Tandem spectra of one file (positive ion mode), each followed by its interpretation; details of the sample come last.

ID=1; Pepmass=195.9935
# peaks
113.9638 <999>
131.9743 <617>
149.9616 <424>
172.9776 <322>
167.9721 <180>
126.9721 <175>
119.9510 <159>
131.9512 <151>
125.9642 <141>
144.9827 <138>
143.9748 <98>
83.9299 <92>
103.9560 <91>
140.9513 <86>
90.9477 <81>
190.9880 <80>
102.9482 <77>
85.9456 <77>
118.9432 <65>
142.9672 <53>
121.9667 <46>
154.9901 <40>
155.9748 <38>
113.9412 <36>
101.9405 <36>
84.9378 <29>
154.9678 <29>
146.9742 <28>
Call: Likely inorganic or metal-containing ion. Estimated probability 0.80. It comes off at 32 s.

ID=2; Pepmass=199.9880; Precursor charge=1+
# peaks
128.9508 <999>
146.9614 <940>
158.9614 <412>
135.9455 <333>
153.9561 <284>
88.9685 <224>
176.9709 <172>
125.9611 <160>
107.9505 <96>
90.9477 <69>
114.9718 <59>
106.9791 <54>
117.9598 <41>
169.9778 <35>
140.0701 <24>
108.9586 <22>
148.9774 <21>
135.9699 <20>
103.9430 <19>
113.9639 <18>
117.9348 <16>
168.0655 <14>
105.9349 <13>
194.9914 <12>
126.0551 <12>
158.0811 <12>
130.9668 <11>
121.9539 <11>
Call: Likely inorganic or metal-containing ion. Estimated probability 0.80. It comes off at 32 s.

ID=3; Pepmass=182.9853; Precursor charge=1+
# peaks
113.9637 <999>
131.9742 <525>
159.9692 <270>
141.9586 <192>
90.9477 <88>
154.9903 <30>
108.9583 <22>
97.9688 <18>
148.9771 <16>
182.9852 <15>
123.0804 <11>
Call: Likely inorganic or metal-containing ion. Estimated probability 0.80. It comes off at 32 s.

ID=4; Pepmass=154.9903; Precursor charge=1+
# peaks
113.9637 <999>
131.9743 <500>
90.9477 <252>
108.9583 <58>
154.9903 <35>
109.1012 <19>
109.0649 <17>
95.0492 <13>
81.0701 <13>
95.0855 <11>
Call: Reads as iron adduct ion (FeC4H7N2O+). Estimated probability 0.92. It comes off at 33 s.

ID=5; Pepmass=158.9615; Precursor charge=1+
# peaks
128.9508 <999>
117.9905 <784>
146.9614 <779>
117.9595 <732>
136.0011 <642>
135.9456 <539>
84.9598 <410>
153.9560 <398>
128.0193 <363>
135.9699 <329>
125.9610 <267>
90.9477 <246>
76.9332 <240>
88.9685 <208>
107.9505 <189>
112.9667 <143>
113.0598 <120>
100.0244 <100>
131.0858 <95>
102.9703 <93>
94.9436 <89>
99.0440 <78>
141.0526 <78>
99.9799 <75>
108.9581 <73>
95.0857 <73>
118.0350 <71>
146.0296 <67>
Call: Likely inorganic or metal-containing ion. Estimated probability 0.80. It comes off at 33 s.

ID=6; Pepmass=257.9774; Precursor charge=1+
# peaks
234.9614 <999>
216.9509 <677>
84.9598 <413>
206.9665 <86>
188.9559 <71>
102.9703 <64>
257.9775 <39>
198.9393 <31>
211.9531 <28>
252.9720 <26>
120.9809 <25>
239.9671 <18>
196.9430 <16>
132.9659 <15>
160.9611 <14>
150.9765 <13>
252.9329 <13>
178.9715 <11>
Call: Likely inorganic or metal-containing ion. Estimated probability 0.80. It comes off at 34 s.

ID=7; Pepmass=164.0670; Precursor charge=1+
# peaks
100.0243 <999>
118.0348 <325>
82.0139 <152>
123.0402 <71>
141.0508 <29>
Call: Reads as magnesium adduct ion (MgC6H10N3O+). Estimated probability 0.56. It comes off at 35 s.

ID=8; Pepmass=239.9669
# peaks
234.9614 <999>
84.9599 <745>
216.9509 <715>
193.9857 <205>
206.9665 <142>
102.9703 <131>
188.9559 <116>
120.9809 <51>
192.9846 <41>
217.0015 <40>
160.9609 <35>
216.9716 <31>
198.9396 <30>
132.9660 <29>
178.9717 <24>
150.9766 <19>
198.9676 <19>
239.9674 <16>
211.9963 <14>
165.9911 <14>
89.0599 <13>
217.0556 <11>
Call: Likely inorganic or metal-containing ion. Estimated probability 0.80. It comes off at 35 s.

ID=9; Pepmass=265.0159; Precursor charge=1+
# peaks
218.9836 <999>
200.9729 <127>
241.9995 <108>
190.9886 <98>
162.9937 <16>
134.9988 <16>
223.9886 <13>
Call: Likely metal adduct ion. Estimated probability 0.66. It comes off at 35 s.

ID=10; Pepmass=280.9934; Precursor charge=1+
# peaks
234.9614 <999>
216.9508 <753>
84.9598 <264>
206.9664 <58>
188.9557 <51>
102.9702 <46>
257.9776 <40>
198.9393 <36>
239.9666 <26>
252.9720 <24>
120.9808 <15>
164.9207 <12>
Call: Likely inorganic or metal-containing ion. Estimated probability 0.80. It comes off at 36 s.

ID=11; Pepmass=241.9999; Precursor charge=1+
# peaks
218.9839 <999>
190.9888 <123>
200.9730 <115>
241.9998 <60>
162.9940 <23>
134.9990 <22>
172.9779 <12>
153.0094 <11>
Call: Likely inorganic or metal-containing ion. Estimated probability 0.80. It comes off at 36 s.

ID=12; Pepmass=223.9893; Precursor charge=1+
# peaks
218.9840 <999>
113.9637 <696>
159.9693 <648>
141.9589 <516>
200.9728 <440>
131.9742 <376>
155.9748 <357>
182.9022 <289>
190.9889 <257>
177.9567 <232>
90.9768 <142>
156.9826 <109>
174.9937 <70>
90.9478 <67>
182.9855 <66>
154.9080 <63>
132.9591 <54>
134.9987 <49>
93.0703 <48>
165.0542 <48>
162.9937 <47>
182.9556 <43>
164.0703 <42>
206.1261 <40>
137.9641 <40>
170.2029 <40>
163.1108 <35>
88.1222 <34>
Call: Likely inorganic or metal-containing ion. Estimated probability 0.80. It comes off at 36 s.

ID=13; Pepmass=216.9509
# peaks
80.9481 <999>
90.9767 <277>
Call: Likely inorganic or metal-containing ion. Estimated probability 0.80. It comes off at 36 s.

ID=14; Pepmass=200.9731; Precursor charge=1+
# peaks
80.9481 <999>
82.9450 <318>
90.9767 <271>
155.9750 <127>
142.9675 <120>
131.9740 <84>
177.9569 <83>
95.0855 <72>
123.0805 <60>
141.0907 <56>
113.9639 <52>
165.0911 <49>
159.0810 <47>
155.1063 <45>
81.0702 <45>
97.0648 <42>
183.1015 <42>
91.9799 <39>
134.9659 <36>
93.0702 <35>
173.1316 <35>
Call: Likely inorganic or metal-containing ion. Estimated probability 0.80. It comes off at 37 s.

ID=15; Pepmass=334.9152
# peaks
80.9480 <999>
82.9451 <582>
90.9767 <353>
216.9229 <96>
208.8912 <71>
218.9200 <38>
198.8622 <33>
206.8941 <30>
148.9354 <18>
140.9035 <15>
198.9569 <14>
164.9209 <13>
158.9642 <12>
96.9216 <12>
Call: Likely inorganic or metal-containing ion. Estimated probability 0.80. It comes off at 37 s.

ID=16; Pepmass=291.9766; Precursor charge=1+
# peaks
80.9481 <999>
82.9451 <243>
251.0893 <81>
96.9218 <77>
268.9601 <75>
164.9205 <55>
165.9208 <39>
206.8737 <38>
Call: Likely inorganic or metal-containing ion. Estimated probability 0.80. It comes off at 37 s.

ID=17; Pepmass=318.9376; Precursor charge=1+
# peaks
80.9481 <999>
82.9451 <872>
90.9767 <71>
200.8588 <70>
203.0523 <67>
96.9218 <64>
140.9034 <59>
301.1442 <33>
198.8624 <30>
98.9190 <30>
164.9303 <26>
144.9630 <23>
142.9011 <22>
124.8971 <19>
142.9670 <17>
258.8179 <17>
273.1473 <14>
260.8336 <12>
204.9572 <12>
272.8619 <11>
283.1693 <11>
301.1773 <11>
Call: Likely inorganic or metal-containing ion. Estimated probability 0.80. It comes off at 37 s.

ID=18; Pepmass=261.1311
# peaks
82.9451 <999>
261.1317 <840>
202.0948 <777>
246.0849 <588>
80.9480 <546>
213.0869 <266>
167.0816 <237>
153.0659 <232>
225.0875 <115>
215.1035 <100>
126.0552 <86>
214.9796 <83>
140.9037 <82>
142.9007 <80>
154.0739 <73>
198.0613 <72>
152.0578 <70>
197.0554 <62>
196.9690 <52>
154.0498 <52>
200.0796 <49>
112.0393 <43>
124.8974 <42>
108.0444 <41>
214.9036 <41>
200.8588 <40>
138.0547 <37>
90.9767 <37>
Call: Tentative composition C10H22NaO6+. This ion alone may not settle the call. It comes off at 38 s.

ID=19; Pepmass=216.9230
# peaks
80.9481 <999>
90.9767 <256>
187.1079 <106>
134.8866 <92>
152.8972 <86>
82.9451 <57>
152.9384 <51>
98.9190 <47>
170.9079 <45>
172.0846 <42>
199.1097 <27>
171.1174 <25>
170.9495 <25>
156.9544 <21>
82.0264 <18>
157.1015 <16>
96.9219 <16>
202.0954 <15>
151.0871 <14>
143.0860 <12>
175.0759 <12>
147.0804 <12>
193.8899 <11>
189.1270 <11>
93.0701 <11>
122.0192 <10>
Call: Reads as salt cluster ion (C2O2ClF3Na3+). Estimated probability 0.97. It comes off at 39 s.

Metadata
Source given for the study: environmental samples
Mass spectrometer: Q Exactive
Material: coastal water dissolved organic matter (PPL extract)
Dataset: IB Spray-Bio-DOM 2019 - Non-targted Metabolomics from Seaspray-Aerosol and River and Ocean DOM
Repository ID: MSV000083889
